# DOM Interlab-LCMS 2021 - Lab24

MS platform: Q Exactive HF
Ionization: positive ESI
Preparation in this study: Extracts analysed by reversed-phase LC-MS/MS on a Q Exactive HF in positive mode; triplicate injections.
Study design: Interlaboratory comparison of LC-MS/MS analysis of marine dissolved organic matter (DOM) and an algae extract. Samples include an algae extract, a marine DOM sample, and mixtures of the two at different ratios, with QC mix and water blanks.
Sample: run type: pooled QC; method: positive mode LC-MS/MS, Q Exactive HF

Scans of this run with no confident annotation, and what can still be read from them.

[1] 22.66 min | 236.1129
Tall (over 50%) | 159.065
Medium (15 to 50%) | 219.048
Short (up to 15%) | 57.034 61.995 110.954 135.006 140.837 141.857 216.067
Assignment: Composition C9H18NO6+; not identified further. A better scan would help confirm this. Estimated probability 0.95.
Structure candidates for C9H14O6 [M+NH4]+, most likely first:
triacetin, CC(=O)OCC(COC(C)=O)OC(C)=O: 0.47
other: 0.53
Peak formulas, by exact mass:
159.065 C7H11O4+ (loss of C2H7NO2)
57.034 C3H5O+

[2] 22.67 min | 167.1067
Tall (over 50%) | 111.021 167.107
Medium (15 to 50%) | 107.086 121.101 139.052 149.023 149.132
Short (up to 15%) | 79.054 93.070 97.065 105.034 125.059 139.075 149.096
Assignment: Composition C10H15O2+; not identified further.

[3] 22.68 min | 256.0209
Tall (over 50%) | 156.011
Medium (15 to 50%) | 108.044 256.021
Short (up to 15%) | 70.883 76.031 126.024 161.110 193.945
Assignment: Likely Sulfathiazole, Nc1ccc(S(=O)(=O)Nc2nccs2)cc1 (C9H9N3O2S2, [M+H]+). Likely class: Benzene and substituted derivatives. Estimated probability 0.81.
Structure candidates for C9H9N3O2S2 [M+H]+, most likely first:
Sulfathiazole, Nc1ccc(S(=O)(=O)Nc2nccs2)cc1: 0.81
thiazosulfone, Nc1ccc(S(=O)(=O)c2cnc(N)s2)cc1: 0.07
other: 0.12
Peak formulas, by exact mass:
256.021 C9H10N3O2S2+ (precursor)
156.011 C6H6NO2S+
108.044 C6H6NO+

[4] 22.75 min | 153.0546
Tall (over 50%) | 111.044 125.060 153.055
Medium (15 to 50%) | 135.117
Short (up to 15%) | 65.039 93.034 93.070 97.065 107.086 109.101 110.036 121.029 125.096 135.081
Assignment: Ion C8H9O3+, likely [M+H]+ of C8H8O3; structure open. Estimated probability 0.72.
Peak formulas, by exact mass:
153.055 C8H9O3+ (precursor)
125.060 C7H9O2+ (loss of CO)
121.029 C7H5O2+ (loss of CH4O)
111.044 C6H7O2+ (loss of C2H2O)
97.065 C6H9O+ (loss of C2O2)
93.034 C6H5O+ (loss of C2H4O2)
65.039 C5H5+ (loss of C3H4O3)

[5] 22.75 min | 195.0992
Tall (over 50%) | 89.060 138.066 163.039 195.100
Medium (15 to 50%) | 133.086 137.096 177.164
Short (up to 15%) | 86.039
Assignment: By mass alone: 138.066 C6H8N3O+, 133.086 C6H13O3+, 89.060 C4H9O2+. Often a marker: 133.086 (polyethylene glycol unit), 89.060 (polyethylene glycol unit); isomers are possible. No formula scored well. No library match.

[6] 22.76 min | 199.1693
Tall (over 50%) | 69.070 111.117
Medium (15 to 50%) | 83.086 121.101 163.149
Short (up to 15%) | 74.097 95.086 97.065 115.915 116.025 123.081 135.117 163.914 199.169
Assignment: Ion C12H23O2+, likely [M+H]+ of C12H22O2; structure open. Estimated probability 0.88.
Structure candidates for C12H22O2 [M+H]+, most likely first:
5-Dodecanolide, CCCCCCCC1CCCC(=O)O1: 0.13
other: 0.87
Peak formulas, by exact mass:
199.169 C12H23O2+ (precursor)
163.149 C12H19+ (loss of 2 H2O)
135.117 C10H15+ (loss of C2H8O2)
121.101 C9H13+ (loss of C3H10O2)
111.117 C8H15+ (loss of C4H8O2)
97.065 C6H9O+
95.086 C7H11+
83.086 C6H11+
69.070 C5H9+

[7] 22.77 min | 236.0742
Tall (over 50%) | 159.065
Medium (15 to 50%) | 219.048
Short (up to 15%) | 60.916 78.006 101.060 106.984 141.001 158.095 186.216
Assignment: Ion formula probably C12H14NO2S+. Another ion of the same compound would help confirm this. Much of the strong signal is not assigned to this ion.

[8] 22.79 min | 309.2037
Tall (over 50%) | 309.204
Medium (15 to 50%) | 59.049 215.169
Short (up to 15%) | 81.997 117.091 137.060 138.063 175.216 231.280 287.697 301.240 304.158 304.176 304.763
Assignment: Composition C16H30NaO4+; not identified further. Another ion of the same compound would help confirm this.

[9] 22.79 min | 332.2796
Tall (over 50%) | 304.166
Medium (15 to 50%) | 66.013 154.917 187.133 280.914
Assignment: Ion formula probably C18H38NO4+.

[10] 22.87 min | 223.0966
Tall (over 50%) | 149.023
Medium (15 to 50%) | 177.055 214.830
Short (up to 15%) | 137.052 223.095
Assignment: [M+H]+ of C12H14O4; best candidate, uncertain: Diethyl phthalate, CCOC(=O)c1ccccc1C(=O)OCC. Estimated probability 0.61.
Structure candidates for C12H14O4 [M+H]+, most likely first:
Diethyl phthalate, CCOC(=O)c1ccccc1C(=O)OCC: 0.61
other: 0.39
Peak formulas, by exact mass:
223.095 C12H15O4+ (precursor)
177.055 C10H9O3+ (loss of C2H6O)
149.023 C8H5O3+ (loss of C4H10O)

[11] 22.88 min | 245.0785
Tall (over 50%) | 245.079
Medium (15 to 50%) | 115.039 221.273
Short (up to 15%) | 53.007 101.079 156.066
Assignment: Composition C12H14NaO4+; not identified further. Another ion of the same compound would help confirm this.

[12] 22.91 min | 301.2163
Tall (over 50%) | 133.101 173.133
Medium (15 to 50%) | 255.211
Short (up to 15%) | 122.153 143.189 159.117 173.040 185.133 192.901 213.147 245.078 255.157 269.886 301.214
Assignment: Composition C20H29O2+; not identified further. Likely class: Prenol lipids. A better scan would help confirm this. Estimated probability 0.95.
Peak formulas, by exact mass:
301.214 C20H29O2+ (precursor)
255.211 C19H27+ (loss of CH2O2)
185.133 C14H17+
173.133 C13H17+
159.117 C12H15+
133.101 C10H13+

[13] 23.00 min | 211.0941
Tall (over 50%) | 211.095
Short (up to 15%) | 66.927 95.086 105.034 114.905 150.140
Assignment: [M+Na]+ of C9H16O4; best candidate, uncertain: Suberic acid monomethyl ester, COC(=O)CCCCCCC(=O)O. Another ion of the same compound would help confirm this. Estimated probability 0.53.
Peak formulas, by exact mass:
211.095 C9H16NaO4+ (precursor)
105.034 C7H5O+
95.086 C7H11+

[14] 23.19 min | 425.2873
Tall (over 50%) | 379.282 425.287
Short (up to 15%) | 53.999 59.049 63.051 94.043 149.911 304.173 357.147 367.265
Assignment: Precursor loses CH2O2 to 379.282. By mass alone: 59.049 C3H7O+. No formula scored well. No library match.

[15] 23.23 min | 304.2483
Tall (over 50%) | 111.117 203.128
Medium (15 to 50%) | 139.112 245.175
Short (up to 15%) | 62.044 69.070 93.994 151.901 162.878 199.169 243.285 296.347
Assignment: Tentatively Diisopropyl sebacate, CC(C)OC(=O)CCCCCCCCC(=O)OC(C)C or a related isomer (C16H30O4, [M+NH4]+). Estimated probability 0.58.
Peak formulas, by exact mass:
245.175 C13H25O4+ (loss of C3H9N)
203.128 C10H19O4+
199.169 C12H23O2+
139.112 C9H15O+
111.117 C8H15+
69.070 C5H9+
